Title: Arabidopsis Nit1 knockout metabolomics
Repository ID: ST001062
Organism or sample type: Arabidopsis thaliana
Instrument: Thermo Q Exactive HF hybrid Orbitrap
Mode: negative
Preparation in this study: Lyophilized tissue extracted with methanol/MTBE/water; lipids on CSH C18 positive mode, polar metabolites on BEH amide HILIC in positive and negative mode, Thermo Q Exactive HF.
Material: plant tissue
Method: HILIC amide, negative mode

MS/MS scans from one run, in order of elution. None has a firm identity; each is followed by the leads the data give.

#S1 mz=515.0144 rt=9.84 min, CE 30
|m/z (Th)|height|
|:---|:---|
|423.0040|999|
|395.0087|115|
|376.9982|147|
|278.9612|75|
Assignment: Tentative formulas, best first: C15H15O20- (94% of fragment height).

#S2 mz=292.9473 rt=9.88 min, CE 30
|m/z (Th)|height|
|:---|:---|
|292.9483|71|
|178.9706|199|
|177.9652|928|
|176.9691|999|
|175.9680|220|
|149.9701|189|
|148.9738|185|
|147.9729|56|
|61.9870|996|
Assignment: Reads as inorganic or metal-containing ion. Confidence 0.80.

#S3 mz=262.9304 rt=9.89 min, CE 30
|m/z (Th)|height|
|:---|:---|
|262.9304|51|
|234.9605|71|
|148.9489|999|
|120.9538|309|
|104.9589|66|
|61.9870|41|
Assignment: Reads as inorganic or metal-containing ion. Confidence 0.80.

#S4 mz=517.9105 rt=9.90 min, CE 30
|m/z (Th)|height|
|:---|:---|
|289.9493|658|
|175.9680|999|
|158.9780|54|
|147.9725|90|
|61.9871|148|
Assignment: Reads as inorganic or metal-containing ion. Confidence 0.80.

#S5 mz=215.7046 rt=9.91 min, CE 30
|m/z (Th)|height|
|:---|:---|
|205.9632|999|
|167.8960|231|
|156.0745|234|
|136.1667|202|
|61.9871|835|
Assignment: Reads as inorganic or metal-containing ion. Confidence 0.65.

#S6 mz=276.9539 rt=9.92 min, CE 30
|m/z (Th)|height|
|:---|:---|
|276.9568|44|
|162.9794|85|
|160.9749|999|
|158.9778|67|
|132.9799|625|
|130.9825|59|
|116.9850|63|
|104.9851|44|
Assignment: Reads as inorganic or metal-containing ion. Confidence 0.80.

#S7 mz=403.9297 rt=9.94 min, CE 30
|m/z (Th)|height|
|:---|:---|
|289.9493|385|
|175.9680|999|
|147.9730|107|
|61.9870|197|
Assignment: Reads as inorganic or metal-containing ion. Confidence 0.80.

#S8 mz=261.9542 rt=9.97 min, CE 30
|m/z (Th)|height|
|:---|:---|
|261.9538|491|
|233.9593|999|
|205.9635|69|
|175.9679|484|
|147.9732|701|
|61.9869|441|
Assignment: Reads as inorganic or metal-containing ion. Confidence 0.80.

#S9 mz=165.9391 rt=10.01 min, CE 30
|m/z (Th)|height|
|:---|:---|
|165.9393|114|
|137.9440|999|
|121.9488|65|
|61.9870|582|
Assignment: Reads as inorganic or metal-containing ion. Confidence 0.80.

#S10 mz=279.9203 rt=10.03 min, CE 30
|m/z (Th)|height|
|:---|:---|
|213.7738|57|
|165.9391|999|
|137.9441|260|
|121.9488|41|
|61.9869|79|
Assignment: Reads as inorganic or metal-containing ion. Confidence 0.80.

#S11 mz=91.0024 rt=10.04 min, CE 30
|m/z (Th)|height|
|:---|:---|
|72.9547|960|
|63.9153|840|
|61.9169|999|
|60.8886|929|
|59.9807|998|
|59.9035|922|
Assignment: Reads as inorganic or metal-containing ion. Confidence 0.65.

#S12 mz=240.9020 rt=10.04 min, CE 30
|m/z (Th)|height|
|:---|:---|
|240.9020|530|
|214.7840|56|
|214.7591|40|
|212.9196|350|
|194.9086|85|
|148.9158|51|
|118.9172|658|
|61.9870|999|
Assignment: Reads as inorganic or metal-containing ion. Confidence 0.80.

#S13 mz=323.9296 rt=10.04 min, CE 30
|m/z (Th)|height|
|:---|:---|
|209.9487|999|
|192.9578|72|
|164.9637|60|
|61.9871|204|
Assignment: Reads as inorganic or metal-containing ion. Confidence 0.80.

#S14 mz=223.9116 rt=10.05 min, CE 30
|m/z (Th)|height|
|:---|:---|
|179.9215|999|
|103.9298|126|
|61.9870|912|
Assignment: Reads as inorganic or metal-containing ion. Confidence 0.80.

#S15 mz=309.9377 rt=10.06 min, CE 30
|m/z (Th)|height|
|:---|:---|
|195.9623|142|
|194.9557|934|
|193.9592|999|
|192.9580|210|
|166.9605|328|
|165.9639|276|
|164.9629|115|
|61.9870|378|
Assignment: Reads as inorganic or metal-containing ion. Confidence 0.80.
